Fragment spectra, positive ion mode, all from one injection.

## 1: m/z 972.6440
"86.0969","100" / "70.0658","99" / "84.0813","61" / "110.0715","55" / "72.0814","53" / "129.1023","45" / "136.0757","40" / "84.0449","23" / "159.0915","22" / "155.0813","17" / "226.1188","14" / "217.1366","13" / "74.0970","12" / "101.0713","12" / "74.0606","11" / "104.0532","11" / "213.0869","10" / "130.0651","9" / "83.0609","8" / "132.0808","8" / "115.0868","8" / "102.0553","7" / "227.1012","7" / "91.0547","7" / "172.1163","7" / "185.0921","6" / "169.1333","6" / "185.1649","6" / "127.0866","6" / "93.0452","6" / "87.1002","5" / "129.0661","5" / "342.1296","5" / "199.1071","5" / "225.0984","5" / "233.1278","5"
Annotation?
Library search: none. No formula scored well. Low-mass fragments fit 129.0661 C5H9N2O2+, 127.0866 C6H11N2O+, 115.0868 C5H11N2O+, 110.0715 C5H8N3+, 102.0553 C4H8NO2+, 101.0713 C4H9N2O+, 93.0452 C5H5N2+, 91.0547 C7H7+, 86.0969 C5H12N+, 84.0813 C5H10N+, 84.0449 C4H6NO+, 83.0609 C4H7N2+, 74.0970 C4H12N+, 74.0606 C3H8NO+, 72.0814 C4H10N+, 70.0658 C4H8N+. Often a marker: 110.0715 (histidine immonium), 86.0969 (leucine or isoleucine immonium), 84.0813 (lysine or pipecolate immonium); isomers are possible. Eluted at 5.3 min.

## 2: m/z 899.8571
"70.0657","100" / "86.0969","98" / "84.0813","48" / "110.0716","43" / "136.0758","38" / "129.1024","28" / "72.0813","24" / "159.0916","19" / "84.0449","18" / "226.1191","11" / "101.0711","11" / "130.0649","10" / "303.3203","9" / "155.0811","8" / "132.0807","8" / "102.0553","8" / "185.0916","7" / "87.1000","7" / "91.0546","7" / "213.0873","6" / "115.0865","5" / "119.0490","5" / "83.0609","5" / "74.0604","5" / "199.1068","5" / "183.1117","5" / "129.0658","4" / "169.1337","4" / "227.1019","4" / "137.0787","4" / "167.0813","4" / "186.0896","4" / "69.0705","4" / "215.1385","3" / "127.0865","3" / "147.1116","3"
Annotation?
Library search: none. No formula scored well. Low-mass fragments fit 115.0865 C5H11N2O+, 110.0716 C5H8N3+, 102.0553 C4H8NO2+, 101.0711 C4H9N2O+, 91.0546 C7H7+, 86.0969 C5H12N+, 84.0813 C5H10N+, 84.0449 C4H6NO+, 72.0813 C4H10N+, 70.0657 C4H8N+. Often a marker: 110.0716 (histidine immonium), 86.0969 (leucine or isoleucine immonium), 84.0813 (lysine or pipecolate immonium); isomers are possible. Eluted at 5.4 min.

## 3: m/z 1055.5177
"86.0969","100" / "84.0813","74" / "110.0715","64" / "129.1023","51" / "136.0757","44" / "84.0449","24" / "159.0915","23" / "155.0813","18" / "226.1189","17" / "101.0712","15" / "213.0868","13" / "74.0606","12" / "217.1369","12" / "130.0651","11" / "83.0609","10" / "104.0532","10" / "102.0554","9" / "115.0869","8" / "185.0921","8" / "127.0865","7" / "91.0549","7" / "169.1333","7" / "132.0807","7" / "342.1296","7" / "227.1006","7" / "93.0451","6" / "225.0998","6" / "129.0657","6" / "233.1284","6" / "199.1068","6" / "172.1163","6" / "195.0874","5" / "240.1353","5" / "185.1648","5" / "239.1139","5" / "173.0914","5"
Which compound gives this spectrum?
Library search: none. No formula scored well. Low-mass fragments fit 129.0657 C5H9N2O2+, 127.0865 C6H11N2O+, 115.0869 C5H11N2O+, 110.0715 C5H8N3+, 102.0554 C4H8NO2+, 101.0712 C4H9N2O+, 93.0451 C5H5N2+, 91.0549 C7H7+, 86.0969 C5H12N+, 84.0813 C5H10N+, 84.0449 C4H6NO+, 83.0609 C4H7N2+, 74.0606 C3H8NO+. Often a marker: 110.0715 (histidine immonium), 86.0969 (leucine or isoleucine immonium), 84.0813 (lysine or pipecolate immonium); isomers are possible. Eluted at 5.4 min.

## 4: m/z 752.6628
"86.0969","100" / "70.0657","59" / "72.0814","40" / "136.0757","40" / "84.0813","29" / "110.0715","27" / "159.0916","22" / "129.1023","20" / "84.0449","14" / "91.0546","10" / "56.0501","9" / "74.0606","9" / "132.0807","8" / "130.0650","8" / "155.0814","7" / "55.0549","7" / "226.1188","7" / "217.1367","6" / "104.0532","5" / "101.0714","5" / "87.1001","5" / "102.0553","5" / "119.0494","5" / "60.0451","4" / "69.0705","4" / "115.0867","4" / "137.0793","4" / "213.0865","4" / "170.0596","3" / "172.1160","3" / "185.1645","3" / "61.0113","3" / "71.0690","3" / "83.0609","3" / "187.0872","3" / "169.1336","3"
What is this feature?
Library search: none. No formula scored well. Low-mass fragments fit 110.0715 C5H8N3+, 101.0714 C4H9N2O+, 91.0546 C7H7+, 86.0969 C5H12N+, 84.0813 C5H10N+, 84.0449 C4H6NO+, 74.0606 C3H8NO+, 72.0814 C4H10N+, 70.0657 C4H8N+, 56.0501 C3H6N+, 55.0549 C4H7+. Often a marker: 110.0715 (histidine immonium), 86.0969 (leucine or isoleucine immonium), 84.0813 (lysine or pipecolate immonium); isomers are possible. Eluted at 5.4 min.

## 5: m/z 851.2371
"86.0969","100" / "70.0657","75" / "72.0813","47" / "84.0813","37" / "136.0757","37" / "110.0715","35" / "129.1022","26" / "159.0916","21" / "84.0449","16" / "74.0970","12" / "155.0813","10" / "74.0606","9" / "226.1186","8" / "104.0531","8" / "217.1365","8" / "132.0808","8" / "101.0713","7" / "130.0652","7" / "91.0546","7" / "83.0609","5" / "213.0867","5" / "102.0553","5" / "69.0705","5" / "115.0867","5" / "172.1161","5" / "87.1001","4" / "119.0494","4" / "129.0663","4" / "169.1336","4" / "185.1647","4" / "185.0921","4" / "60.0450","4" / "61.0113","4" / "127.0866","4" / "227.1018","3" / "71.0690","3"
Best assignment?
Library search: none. No formula scored well. Low-mass fragments fit 110.0715 C5H8N3+, 101.0713 C4H9N2O+, 91.0546 C7H7+, 86.0969 C5H12N+, 84.0813 C5H10N+, 84.0449 C4H6NO+, 83.0609 C4H7N2+, 74.0970 C4H12N+, 74.0606 C3H8NO+, 72.0813 C4H10N+, 70.0657 C4H8N+. Often a marker: 110.0715 (histidine immonium), 86.0969 (leucine or isoleucine immonium), 84.0813 (lysine or pipecolate immonium); isomers are possible. Eluted at 5.4 min.

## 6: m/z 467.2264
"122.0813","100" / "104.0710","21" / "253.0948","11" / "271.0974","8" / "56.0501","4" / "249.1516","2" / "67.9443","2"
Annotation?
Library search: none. No formula scored well. Low-mass fragments fit 122.0813 C4H12NO3+, 104.0710 C4H10NO2+. Eluted at 5.4 min.

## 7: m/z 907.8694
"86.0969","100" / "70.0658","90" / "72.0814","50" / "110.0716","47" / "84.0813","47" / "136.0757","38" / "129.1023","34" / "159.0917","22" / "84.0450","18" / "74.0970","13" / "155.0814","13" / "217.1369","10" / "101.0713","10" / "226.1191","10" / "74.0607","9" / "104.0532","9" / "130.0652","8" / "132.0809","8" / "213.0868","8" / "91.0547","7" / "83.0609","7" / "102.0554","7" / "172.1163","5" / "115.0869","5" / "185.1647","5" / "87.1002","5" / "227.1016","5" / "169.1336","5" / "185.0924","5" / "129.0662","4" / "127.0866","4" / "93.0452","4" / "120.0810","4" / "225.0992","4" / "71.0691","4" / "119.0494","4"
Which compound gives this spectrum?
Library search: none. No formula scored well. Low-mass fragments fit 169.1336 C9H17N2O+, 115.0869 C5H11N2O+, 110.0716 C5H8N3+, 102.0554 C4H8NO2+, 101.0713 C4H9N2O+, 91.0547 C7H7+, 86.0969 C5H12N+, 84.0813 C5H10N+, 84.0450 C4H6NO+, 83.0609 C4H7N2+, 74.0970 C4H12N+, 74.0607 C3H8NO+, 72.0814 C4H10N+, 70.0658 C4H8N+. Often a marker: 110.0716 (histidine immonium), 86.0969 (leucine or isoleucine immonium), 84.0813 (lysine or pipecolate immonium); isomers are possible. Eluted at 5.5 min.

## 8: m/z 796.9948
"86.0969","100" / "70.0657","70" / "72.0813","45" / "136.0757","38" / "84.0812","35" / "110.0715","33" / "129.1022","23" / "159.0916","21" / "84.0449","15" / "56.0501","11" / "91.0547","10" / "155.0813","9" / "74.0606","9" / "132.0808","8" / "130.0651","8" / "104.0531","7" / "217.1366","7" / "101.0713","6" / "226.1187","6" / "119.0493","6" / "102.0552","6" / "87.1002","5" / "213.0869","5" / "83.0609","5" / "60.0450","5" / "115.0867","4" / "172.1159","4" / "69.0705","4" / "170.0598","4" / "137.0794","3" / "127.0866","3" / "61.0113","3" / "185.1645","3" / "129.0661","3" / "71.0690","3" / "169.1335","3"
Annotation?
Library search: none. No formula scored well. Low-mass fragments fit 110.0715 C5H8N3+, 102.0552 C4H8NO2+, 101.0713 C4H9N2O+, 91.0547 C7H7+, 86.0969 C5H12N+, 84.0812 C5H10N+, 84.0449 C4H6NO+, 74.0606 C3H8NO+, 72.0813 C4H10N+, 70.0657 C4H8N+, 56.0501 C3H6N+. Often a marker: 110.0715 (histidine immonium), 86.0969 (leucine or isoleucine immonium), 84.0812 (lysine or pipecolate immonium); isomers are possible. Eluted at 5.5 min.

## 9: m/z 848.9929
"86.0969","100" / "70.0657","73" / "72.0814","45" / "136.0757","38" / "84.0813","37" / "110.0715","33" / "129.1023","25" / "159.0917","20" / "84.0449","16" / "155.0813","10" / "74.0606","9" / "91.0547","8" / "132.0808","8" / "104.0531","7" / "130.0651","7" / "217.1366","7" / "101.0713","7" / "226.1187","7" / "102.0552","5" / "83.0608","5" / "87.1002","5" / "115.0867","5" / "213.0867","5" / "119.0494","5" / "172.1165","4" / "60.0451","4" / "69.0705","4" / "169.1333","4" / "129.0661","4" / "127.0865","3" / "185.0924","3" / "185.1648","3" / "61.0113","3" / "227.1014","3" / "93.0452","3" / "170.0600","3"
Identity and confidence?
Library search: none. No formula scored well. Low-mass fragments fit 110.0715 C5H8N3+, 102.0552 C4H8NO2+, 101.0713 C4H9N2O+, 91.0547 C7H7+, 86.0969 C5H12N+, 84.0813 C5H10N+, 84.0449 C4H6NO+, 83.0608 C4H7N2+, 74.0606 C3H8NO+, 72.0814 C4H10N+, 70.0657 C4H8N+. Often a marker: 110.0715 (histidine immonium), 86.0969 (leucine or isoleucine immonium), 84.0813 (lysine or pipecolate immonium); isomers are possible. Eluted at 5.6 min.

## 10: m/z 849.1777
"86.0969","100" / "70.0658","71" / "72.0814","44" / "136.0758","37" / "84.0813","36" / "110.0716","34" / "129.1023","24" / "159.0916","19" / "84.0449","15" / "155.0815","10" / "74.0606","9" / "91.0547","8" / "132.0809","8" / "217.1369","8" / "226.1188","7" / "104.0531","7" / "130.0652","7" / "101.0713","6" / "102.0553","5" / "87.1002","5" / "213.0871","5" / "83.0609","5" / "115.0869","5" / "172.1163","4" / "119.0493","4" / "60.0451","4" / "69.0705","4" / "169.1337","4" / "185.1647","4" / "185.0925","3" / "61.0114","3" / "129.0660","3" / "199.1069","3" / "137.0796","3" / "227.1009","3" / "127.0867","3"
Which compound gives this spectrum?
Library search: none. No formula scored well. Low-mass fragments fit 110.0716 C5H8N3+, 102.0553 C4H8NO2+, 101.0713 C4H9N2O+, 91.0547 C7H7+, 86.0969 C5H12N+, 84.0813 C5H10N+, 84.0449 C4H6NO+, 74.0606 C3H8NO+, 72.0814 C4H10N+, 70.0658 C4H8N+. Often a marker: 110.0716 (histidine immonium), 86.0969 (leucine or isoleucine immonium), 84.0813 (lysine or pipecolate immonium); isomers are possible. Eluted at 5.6 min.

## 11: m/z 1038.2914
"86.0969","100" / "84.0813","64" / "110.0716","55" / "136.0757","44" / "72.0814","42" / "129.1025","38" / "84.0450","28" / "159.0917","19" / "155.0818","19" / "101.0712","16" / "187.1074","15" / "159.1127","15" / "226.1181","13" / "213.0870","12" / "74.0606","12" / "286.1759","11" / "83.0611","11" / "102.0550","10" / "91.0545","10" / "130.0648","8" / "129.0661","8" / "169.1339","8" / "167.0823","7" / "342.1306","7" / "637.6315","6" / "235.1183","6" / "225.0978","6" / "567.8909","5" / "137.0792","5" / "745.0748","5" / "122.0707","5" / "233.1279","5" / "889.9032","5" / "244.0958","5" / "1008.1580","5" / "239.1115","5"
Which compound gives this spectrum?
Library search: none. No formula scored well. Low-mass fragments fit 169.1339 C9H17N2O+, 167.0823 C8H11N2O2+, 159.1127 C7H15N2O2+, 129.0661 C5H9N2O2+, 110.0716 C5H8N3+, 102.0550 C4H8NO2+, 101.0712 C4H9N2O+, 91.0545 C7H7+, 86.0969 C5H12N+, 84.0813 C5H10N+, 84.0450 C4H6NO+, 83.0611 C4H7N2+, 74.0606 C3H8NO+, 72.0814 C4H10N+. Often a marker: 110.0716 (histidine immonium), 86.0969 (leucine or isoleucine immonium), 84.0813 (lysine or pipecolate immonium); isomers are possible. Eluted at 5.6 min.

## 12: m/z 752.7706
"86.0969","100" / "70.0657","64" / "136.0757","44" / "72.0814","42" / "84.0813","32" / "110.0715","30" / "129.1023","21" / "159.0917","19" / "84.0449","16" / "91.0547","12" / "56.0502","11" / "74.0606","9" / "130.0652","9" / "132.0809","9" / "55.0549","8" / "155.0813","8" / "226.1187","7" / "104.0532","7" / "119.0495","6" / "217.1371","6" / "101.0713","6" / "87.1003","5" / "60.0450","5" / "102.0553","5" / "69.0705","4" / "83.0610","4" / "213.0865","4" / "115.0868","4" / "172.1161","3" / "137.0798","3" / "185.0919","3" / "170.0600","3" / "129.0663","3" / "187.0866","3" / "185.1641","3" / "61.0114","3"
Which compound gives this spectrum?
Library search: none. No formula scored well. Low-mass fragments fit 110.0715 C5H8N3+, 101.0713 C4H9N2O+, 91.0547 C7H7+, 86.0969 C5H12N+, 84.0813 C5H10N+, 84.0449 C4H6NO+, 74.0606 C3H8NO+, 72.0814 C4H10N+, 70.0657 C4H8N+, 56.0502 C3H6N+, 55.0549 C4H7+. Often a marker: 110.0715 (histidine immonium), 86.0969 (leucine or isoleucine immonium), 84.0813 (lysine or pipecolate immonium); isomers are possible. Eluted at 5.7 min.

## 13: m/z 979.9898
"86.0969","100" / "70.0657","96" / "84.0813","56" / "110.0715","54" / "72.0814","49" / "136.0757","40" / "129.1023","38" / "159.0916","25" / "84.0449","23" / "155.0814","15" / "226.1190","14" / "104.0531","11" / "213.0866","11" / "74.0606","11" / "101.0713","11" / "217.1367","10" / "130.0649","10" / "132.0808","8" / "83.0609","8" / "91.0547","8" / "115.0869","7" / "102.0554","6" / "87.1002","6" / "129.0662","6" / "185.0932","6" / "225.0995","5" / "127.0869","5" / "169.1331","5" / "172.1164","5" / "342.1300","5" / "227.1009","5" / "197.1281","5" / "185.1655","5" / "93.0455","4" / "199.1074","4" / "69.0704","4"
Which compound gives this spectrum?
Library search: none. No formula scored well. Low-mass fragments fit 129.0662 C5H9N2O2+, 127.0869 C6H11N2O+, 115.0869 C5H11N2O+, 110.0715 C5H8N3+, 102.0554 C4H8NO2+, 101.0713 C4H9N2O+, 91.0547 C7H7+, 86.0969 C5H12N+, 84.0813 C5H10N+, 84.0449 C4H6NO+, 83.0609 C4H7N2+, 74.0606 C3H8NO+, 72.0814 C4H10N+, 70.0657 C4H8N+. Often a marker: 110.0715 (histidine immonium), 86.0969 (leucine or isoleucine immonium), 84.0813 (lysine or pipecolate immonium); isomers are possible. Eluted at 5.7 min.

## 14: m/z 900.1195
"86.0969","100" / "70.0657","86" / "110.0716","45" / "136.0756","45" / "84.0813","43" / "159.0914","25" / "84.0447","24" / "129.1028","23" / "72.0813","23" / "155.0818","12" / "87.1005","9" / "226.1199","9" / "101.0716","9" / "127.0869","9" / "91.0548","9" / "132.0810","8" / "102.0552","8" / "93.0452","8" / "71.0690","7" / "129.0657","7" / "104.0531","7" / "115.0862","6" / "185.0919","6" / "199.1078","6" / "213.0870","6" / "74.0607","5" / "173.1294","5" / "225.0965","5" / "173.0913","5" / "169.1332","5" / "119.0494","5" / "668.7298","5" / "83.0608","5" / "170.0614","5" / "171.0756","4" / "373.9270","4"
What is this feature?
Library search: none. No formula scored well. Low-mass fragments fit 129.0657 C5H9N2O2+, 127.0869 C6H11N2O+, 115.0862 C5H11N2O+, 110.0716 C5H8N3+, 102.0552 C4H8NO2+, 101.0716 C4H9N2O+, 93.0452 C5H5N2+, 91.0548 C7H7+, 86.0969 C5H12N+, 84.0813 C5H10N+, 84.0447 C4H6NO+, 74.0607 C3H8NO+, 72.0813 C4H10N+, 70.0657 C4H8N+. Often a marker: 110.0716 (histidine immonium), 86.0969 (leucine or isoleucine immonium), 84.0813 (lysine or pipecolate immonium); isomers are possible. Eluted at 5.7 min.

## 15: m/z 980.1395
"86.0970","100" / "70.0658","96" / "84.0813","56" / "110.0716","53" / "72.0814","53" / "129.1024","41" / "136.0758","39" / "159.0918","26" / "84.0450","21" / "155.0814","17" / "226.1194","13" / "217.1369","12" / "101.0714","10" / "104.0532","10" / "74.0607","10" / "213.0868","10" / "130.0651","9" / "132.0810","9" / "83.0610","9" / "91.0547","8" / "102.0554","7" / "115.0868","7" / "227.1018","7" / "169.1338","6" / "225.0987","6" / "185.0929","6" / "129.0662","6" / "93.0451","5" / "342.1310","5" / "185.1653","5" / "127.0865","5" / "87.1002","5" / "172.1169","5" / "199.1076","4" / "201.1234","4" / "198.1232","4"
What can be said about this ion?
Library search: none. No formula scored well. Low-mass fragments fit 169.1338 C9H17N2O+, 129.0662 C5H9N2O2+, 127.0865 C6H11N2O+, 115.0868 C5H11N2O+, 110.0716 C5H8N3+, 102.0554 C4H8NO2+, 101.0714 C4H9N2O+, 93.0451 C5H5N2+, 91.0547 C7H7+, 86.0970 C5H12N+, 84.0813 C5H10N+, 84.0450 C4H6NO+, 83.0610 C4H7N2+, 74.0607 C3H8NO+, 72.0814 C4H10N+, 70.0658 C4H8N+. Often a marker: 110.0716 (histidine immonium), 86.0970 (leucine or isoleucine immonium), 84.0813 (lysine or pipecolate immonium); isomers are possible. Eluted at 5.8 min.

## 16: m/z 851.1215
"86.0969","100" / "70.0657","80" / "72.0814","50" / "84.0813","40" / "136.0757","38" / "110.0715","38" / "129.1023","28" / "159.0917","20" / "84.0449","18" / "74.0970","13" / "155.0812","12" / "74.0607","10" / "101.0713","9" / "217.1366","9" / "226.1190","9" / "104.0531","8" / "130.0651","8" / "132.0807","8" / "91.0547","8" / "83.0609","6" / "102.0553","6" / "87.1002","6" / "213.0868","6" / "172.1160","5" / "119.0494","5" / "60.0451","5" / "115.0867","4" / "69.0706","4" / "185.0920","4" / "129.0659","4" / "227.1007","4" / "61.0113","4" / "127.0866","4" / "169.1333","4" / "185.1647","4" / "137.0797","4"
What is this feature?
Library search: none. No formula scored well. Low-mass fragments fit 110.0715 C5H8N3+, 102.0553 C4H8NO2+, 101.0713 C4H9N2O+, 91.0547 C7H7+, 86.0969 C5H12N+, 84.0813 C5H10N+, 84.0449 C4H6NO+, 83.0609 C4H7N2+, 74.0970 C4H12N+, 74.0607 C3H8NO+, 72.0814 C4H10N+, 70.0657 C4H8N+. Often a marker: 110.0715 (histidine immonium), 86.0969 (leucine or isoleucine immonium), 84.0813 (lysine or pipecolate immonium); isomers are possible. Eluted at 5.8 min.

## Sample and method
MS platform: Q Exactive HF
Sample: run type: blank
Study: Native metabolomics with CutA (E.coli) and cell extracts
